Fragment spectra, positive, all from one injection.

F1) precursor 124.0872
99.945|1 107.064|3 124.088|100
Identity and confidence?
Best ion formula, uncertain: C6H10N3+. This scan alone may not settle the call. tR 412 s.

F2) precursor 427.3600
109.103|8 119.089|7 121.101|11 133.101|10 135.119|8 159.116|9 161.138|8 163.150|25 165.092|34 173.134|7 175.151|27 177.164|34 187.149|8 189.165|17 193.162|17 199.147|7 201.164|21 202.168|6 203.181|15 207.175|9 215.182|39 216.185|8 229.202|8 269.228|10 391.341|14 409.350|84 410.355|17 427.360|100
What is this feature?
Likely formula C29H46O2 ([M+H]+, ion C29H47O2+). Confidence 0.77. tR 439 s.
Annotated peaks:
  427.360 = precursor
  409.350 = C29H45O+ (H2O lost)
  269.228 = C20H29+
  207.175 = C14H23O+
  201.164 = C15H21+
  189.165 = C14H21+
  187.149 = C14H19+
  177.164 = C13H21+
  173.134 = C13H17+
  159.116 = C12H15+
  133.101 = C10H13+
  121.101 = C9H13+

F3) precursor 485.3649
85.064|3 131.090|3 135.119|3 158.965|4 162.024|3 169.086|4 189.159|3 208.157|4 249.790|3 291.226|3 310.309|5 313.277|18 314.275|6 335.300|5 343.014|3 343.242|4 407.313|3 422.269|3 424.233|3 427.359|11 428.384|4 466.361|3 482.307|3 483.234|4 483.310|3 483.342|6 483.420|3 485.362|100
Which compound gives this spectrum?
Best ion formula, uncertain: C31H49O4+. This scan alone may not settle the call. tR 438 s.

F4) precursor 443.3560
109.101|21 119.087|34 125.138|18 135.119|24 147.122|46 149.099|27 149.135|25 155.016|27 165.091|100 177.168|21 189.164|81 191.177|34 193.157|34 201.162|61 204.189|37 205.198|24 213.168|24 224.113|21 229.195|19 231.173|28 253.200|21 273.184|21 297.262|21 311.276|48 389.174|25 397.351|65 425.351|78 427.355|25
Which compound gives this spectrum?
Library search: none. Formula: undetermined. Precursor loses CH2O2 to 397.351. Low-mass fragments fit 109.101 C8H13+. tR 410 s.

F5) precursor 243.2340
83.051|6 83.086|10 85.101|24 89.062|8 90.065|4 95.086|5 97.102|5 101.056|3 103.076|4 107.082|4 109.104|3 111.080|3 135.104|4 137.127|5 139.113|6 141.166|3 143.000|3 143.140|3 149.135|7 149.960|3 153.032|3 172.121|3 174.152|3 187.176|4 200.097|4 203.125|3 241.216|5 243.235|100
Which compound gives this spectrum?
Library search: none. Formula: undetermined. Low-mass fragments fit 97.102 C7H13+. tR 423 s.

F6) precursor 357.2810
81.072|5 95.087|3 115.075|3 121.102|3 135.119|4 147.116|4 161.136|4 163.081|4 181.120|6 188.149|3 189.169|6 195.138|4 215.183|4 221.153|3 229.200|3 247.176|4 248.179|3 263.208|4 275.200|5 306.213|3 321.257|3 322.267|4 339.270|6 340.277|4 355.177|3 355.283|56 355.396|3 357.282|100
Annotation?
Best ion formula, uncertain: C24H37O2+. This scan alone may not settle the call. tR 394 s.

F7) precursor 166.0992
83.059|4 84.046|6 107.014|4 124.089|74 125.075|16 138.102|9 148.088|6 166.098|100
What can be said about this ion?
Likely formula C8H11N3O ([M+H]+, ion C8H12N3O+). tR 427 s.

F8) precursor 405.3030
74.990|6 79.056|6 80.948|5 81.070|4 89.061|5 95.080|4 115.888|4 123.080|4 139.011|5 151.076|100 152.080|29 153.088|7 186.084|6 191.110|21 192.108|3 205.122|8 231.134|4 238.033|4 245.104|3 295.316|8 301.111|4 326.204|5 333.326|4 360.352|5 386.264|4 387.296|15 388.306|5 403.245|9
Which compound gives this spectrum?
Best ion formula, uncertain: C25H41O4+. This scan alone may not settle the call. Confidence 0.74. tR 401 s.
Annotated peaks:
  205.122 = C13H17O2+
  151.076 = C9H11O2+

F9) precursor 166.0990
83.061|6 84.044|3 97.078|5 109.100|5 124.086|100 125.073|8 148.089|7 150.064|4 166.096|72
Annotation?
Likely formula C8H11N3O ([M+H]+, ion C8H12N3O+). Confidence 0.82. tR 437 s.
Annotated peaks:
  166.096 = precursor
  124.086 = C6H10N3+ (C2H2O lost)
  83.061 = C4H7N2+ (C4H5NO lost)
Ranked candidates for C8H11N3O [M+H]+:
  0.06 N-(2,4-diaminophenyl)acetamide, CC(=O)Nc1ccc(N)cc1N
  0.05 CC(=O)Nc1ccc(C)c(N)n1 (in silico)
  0.04 CC(=O)Nc1nc(N)ccc1C (in silico)
  0.04 CC(=O)Nc1cc(C)cc(N)n1 (in silico)
  0.81 other

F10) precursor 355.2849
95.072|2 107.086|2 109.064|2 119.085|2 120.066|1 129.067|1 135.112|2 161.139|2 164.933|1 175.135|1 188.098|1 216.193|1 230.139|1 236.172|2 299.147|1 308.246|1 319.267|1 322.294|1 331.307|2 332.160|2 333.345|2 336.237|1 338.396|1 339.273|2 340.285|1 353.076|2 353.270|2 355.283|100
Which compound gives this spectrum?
Best ion formula, uncertain: C21H39O4+. tR 396 s.

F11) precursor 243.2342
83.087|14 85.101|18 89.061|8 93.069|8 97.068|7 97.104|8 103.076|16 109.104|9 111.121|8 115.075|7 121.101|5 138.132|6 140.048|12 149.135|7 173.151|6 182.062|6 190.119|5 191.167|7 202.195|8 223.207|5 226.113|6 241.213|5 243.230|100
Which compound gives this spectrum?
The ion is C15H31O2+. This scan alone may not settle the call. tR 425 s.

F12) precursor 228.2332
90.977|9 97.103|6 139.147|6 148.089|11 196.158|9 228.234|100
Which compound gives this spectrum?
Best ion formula, uncertain: C14H30NO+. tR 426 s.

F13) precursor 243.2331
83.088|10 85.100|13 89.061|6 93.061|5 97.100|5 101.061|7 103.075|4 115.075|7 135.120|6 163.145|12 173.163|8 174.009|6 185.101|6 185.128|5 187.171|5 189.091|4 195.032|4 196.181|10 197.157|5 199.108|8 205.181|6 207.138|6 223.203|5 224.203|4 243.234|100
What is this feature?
Likely formula C15H30O2 ([M+H]+, ion C15H31O2+). tR 422 s.

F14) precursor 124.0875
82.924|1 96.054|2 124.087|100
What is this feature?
Likely formula C6H9N3 ([M+H]+, ion C6H10N3+). This scan alone may not settle the call. Confidence 0.71. tR 403 s.
Annotated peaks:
  124.087 = precursor
  96.054 = C4H6N3+ (C2H4 lost)
Ranked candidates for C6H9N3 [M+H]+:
  0.14 2-cyano-N'-cyclopropylethanimidamide, N#CCC(N)=NC1CC1
  0.10 2-amino-4,6-dimethylpyrimidine, Cc1cc(C)nc(N)n1
  0.06 2,4-dimethylidene-1H-pyrimidin-6-amine, C=C1C=C(N)NC(=C)N1
  0.70 other

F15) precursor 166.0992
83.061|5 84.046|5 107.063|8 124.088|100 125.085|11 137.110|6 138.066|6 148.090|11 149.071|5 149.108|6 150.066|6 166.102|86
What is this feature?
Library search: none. Candidate ion formulas, none certain: C6H17NO2P+ 0.12. Precursor loses C2H2O to 124.088. Low-mass fragments fit 83.061 C4H7N2+. tR 434 s.

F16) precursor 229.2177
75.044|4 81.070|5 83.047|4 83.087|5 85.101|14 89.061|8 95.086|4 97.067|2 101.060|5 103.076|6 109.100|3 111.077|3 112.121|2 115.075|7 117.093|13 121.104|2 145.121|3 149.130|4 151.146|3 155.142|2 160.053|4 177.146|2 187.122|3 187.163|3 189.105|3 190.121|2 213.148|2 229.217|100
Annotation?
Likely formula C14H28O2 ([M+H]+, ion C14H29O2+). tR 409 s.

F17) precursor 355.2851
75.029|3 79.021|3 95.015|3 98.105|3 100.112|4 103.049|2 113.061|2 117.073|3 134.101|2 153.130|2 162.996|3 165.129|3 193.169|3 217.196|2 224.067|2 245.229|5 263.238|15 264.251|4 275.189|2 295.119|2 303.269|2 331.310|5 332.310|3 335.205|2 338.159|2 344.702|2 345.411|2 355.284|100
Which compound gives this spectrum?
Best ion formula, uncertain: C21H39O4+. tR 399 s.

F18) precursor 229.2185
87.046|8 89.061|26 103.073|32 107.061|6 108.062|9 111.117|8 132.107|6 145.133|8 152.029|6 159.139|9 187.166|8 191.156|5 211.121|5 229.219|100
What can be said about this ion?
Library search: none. Formula: undetermined. Low-mass fragments fit 159.139 C9H19O2+, 89.061 C4H9O2+. Commonly read as 89.061 (polyethylene glycol unit), though other structures fit. tR 410 s.

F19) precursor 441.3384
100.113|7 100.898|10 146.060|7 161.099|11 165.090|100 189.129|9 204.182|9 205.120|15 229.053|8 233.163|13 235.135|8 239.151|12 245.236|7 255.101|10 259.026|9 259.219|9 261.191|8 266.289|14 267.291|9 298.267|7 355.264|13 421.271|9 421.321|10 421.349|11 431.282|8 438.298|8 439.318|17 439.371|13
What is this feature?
Best ion formula, uncertain: C29H45O3+. Confidence 0.72. tR 394 s.
Annotated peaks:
  355.264 = C24H35O2+ (C5H10O lost)
  235.135 = C14H19O3+
  189.129 = C13H17O+
  165.090 = C10H13O2+

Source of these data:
Source: Homo sapiens
MS platform: impact
Extract: ethanol-water (9:1)
Material: feces
Method: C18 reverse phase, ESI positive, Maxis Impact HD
Time: day 18
Clinical group: healthy
Data set: Malawi Legume Study
